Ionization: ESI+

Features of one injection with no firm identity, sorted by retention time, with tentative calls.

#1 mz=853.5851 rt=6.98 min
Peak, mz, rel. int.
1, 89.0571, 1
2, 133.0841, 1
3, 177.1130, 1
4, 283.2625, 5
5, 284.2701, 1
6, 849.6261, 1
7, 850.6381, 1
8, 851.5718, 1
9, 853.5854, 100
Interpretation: Tentative composition C42H86NaO15+. Another ion of the same compound would help confirm this. Estimated probability 0.73.
Assigned peaks: 853.5854 C42H86NaO15+ (precursor); 283.2625 C18H35O2+

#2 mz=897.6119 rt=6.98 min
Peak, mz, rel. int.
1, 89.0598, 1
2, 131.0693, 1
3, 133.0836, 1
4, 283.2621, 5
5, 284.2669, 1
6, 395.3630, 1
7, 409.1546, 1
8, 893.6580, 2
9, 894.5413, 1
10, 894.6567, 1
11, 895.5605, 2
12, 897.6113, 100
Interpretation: Tentative composition C44H90NaO16+. Another ion of the same compound would help confirm this.

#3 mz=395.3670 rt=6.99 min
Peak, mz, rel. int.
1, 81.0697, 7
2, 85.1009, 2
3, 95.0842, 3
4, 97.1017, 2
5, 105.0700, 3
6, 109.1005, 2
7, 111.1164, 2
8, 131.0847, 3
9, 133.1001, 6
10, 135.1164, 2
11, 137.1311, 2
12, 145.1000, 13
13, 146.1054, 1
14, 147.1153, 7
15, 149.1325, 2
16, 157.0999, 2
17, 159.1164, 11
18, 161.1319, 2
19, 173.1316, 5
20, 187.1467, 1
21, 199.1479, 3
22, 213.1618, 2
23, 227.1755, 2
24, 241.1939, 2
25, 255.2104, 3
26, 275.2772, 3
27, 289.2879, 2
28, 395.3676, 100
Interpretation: Tentative composition C29H47+. Estimated probability 0.88.
Assigned peaks: 395.3676 C29H47+ (precursor); 289.2879 C21H37+; 255.2104 C19H27+; 241.1939 C18H25+; 199.1479 C15H19+; 187.1467 C14H19+; 173.1316 C13H17+; 161.1319 C12H17+; 159.1164 C12H15+; 157.0999 C12H13+; 149.1325 C11H17+; 147.1153 C11H15+; 145.1000 C11H13+; 137.1311 C10H17+; 135.1164 C10H15+; 133.1001 C10H13+; 131.0847 C10H11+; 111.1164 C8H15+; 109.1005 C8H13+; 105.0700 C8H9+; 97.1017 C7H13+; 95.0842 C7H11+; 85.1009 C6H13+; 81.0697 C6H9+
Candidates, with the chance of each: Ikshusterol, CCC(CCC(C)C1CCC2C3C(O)C=C4CC(O)CCC4(C)C3CCC12C)C(C)C as [M+H-2H2O]+ 0.19; Stigmast-4-ene-3,6-diol, CCC(CCC(C)C1CCC2C3CC(O)C4=CC(O)CCC4(C)C3CCC12C)C(C)C as [M+H-2H2O]+ 0.04; CCC(CCC(C)C1CCC2C3C=CC4=CC=CCC4(C)C3CCC12C)C(C)C as [M+H]+ 0.04; other 0.73

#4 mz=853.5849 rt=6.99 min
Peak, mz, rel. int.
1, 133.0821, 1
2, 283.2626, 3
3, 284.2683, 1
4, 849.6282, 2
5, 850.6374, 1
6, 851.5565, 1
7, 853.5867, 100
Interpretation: Tentative composition C42H86NaO15+. Another ion of the same compound would help confirm this.

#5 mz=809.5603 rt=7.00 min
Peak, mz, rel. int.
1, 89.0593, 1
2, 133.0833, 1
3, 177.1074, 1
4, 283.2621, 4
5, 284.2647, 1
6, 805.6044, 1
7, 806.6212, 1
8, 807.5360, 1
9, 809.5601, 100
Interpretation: Ion C40H82NaO14+, likely [M+Na]+ of C40H82O14; structure open. Another ion of the same compound would help confirm this. Estimated probability 0.71.
Assigned peaks: 809.5601 C40H82NaO14+ (precursor); 283.2621 C18H35O2+; 89.0593 C4H9O2+

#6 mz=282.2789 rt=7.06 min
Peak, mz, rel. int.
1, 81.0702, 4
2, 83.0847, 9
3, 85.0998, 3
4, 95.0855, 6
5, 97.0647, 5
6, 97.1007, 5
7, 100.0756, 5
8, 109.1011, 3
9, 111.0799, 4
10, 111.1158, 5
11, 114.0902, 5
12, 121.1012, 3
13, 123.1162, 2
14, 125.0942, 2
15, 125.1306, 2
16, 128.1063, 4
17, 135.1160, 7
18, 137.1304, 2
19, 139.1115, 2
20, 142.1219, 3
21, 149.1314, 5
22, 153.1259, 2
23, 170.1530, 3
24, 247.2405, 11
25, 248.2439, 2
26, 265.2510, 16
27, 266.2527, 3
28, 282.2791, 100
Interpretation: Tentatively the lipid FA 18:1 amide (C18H35NO, [M+H]+). Estimated probability 0.51.
Assigned peaks: 282.2791 C18H36NO+ (precursor); 265.2510 C18H33O+ (loss of NH3); 247.2405 C18H31+ (loss of H2O + NH3); 170.1530 C10H20NO+; 153.1259 C10H17O+; 149.1314 C11H17+; 142.1219 C8H16NO+; 139.1115 C9H15O+; 135.1160 C10H15+; 128.1063 C7H14NO+; 123.1162 C9H15+; 121.1012 C9H13+; 114.0902 C6H12NO+; 111.1158 C8H15+; 111.0799 C7H11O+; 109.1011 C8H13+; 100.0756 C5H10NO+; 97.1007 C7H13+; 97.0647 C6H9O+; 95.0855 C7H11+; 83.0847 C6H11+; 81.0702 C6H9+

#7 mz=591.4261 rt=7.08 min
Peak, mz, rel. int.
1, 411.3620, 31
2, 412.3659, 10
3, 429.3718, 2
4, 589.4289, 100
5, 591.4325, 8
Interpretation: Ion C35H59O7+, likely [M+H]+ of C35H58O7; structure open. Much of the strong signal is not assigned to this ion.

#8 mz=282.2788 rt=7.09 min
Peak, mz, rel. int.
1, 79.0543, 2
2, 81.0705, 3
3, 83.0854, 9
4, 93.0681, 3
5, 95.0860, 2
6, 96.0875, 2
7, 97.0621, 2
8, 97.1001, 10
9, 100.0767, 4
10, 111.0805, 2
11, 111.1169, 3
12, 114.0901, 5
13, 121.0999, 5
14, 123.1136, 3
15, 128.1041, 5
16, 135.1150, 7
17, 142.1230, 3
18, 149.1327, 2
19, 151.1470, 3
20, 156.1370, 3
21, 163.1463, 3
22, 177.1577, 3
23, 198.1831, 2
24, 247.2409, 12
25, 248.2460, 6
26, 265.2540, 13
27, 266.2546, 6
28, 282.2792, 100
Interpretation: Composition C18H36NO+; not identified further. Estimated probability 1.00.
Assigned peaks: 282.2792 C18H36NO+ (precursor); 247.2409 C18H31+ (loss of H2O + NH3); 156.1370 C9H18NO+; 151.1470 C11H19+; 149.1327 C11H17+; 142.1230 C8H16NO+; 121.0999 C9H13+; 114.0901 C6H12NO+; 111.1169 C8H15+; 111.0805 C7H11O+; 97.1001 C7H13+; 95.0860 C7H11+; 83.0854 C6H11+; 81.0705 C6H9+; 79.0543 C6H7+

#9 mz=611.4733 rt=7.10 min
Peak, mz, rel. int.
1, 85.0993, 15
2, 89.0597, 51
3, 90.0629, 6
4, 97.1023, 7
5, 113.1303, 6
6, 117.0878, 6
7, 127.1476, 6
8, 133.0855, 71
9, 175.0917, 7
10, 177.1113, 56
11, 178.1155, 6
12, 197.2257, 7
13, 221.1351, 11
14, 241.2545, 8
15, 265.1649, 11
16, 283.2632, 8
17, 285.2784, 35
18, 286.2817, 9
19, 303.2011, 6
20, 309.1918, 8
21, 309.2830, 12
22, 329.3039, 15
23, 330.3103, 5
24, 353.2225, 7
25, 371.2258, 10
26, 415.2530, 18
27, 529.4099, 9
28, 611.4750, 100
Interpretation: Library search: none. No confident formula. Small ions: 133.0855 C6H13O3+, 127.1476 C9H19+, 89.0597 C4H9O2+.

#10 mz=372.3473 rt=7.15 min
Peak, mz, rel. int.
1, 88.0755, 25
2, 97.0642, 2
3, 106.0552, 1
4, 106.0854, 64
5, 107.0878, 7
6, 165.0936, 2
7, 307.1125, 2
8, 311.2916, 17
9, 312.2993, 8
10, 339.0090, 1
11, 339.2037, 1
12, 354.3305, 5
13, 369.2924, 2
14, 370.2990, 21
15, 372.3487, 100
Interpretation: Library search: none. No confident formula. Small ions: 106.0854 C4H12NO2+, 88.0755 C4H10NO+.

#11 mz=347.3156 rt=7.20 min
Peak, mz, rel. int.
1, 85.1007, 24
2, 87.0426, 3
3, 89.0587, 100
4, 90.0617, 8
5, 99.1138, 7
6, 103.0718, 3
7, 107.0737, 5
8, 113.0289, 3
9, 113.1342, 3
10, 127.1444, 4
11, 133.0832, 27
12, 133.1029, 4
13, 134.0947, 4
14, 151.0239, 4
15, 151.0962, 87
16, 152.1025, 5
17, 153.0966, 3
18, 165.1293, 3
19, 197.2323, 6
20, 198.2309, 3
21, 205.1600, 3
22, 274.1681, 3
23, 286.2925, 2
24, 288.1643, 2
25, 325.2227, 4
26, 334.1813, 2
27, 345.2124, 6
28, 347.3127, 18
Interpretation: Ion C20H43O4+, likely [M+H]+ of C20H42O4; structure open. A better scan would help confirm this. Estimated probability 0.85.
Assigned peaks: 347.3127 C20H43O4+ (precursor); 151.0962 C6H15O4+; 85.1007 C6H13+
Candidates for C20H42O4 [M+H]+, with the chance of each: 2-[2-(2-tetradecoxyethoxy)ethoxy]ethanol, CCCCCCCCCCCCCCOCCOCCOCCO 0.34; 2-[2-(2-tetradecan-5-yloxyethoxy)ethoxy]ethanol, CCCCCCCCCC(CCCC)OCCOCCOCCO 0.03; other 0.63

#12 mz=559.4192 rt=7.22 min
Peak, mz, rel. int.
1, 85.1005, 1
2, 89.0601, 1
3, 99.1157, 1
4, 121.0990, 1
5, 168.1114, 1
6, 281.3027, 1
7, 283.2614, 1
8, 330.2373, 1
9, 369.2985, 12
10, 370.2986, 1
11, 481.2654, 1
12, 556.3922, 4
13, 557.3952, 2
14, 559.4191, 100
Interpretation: Tentative composition C29H60NaO8+. A better scan would help confirm this.

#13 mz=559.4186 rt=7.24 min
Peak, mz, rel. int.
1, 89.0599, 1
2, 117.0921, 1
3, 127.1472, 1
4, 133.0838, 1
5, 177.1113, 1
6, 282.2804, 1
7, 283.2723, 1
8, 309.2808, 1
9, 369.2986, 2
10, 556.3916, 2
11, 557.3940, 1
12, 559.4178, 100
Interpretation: Tentative composition C29H60NaO8+. A better scan would help confirm this.

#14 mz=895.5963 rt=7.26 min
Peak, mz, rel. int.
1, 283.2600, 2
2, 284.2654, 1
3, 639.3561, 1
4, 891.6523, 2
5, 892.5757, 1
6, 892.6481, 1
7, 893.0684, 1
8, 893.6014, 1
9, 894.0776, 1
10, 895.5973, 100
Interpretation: Tentative composition C44H88NaO16+. Another ion of the same compound would help confirm this.

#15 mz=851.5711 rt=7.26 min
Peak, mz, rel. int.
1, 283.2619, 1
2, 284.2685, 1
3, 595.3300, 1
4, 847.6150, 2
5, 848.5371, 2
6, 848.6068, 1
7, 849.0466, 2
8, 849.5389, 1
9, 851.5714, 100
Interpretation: Tentative composition C42H84NaO15+. Another ion of the same compound would help confirm this.

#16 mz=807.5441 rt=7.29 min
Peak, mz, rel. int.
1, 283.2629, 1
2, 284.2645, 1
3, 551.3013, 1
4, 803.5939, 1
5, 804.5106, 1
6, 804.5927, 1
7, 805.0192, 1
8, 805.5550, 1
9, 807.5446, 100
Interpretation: Tentative composition C40H80NaO14+. Another ion of the same compound would help confirm this.

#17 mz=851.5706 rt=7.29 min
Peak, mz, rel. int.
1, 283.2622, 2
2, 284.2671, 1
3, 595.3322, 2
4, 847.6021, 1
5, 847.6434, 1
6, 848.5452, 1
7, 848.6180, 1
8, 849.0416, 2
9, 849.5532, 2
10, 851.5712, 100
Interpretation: Tentative composition C42H84NaO15+. Another ion of the same compound would help confirm this.

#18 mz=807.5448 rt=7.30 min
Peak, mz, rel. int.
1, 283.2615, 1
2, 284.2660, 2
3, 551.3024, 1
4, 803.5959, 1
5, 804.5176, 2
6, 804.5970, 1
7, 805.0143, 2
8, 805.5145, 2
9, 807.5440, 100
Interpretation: Tentative composition C40H80NaO14+. Another ion of the same compound would help confirm this.

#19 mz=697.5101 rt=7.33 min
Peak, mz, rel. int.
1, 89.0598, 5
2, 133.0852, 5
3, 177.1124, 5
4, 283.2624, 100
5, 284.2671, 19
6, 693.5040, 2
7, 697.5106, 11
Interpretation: Tentatively CCCCCCCCCCCCCCCC(=O)OCCOCCOCCOCCOCCOCCOCCOCCOCCOCCO or a related isomer (C36H72O12, [M+H]+). Estimated probability 0.64.
Assigned peaks: 697.5106 C36H73O12+ (precursor); 283.2624 C18H35O2+; 177.1124 C8H17O4+; 133.0852 C6H13O3+; 89.0598 C4H9O2+
Candidates for C36H72O12 [M+H]+, with the chance of each: CCCCCCCCCCCCCCCC(=O)OCCOCCOCCOCCOCCOCCOCCOCCOCCOCCO 0.64; other 0.36
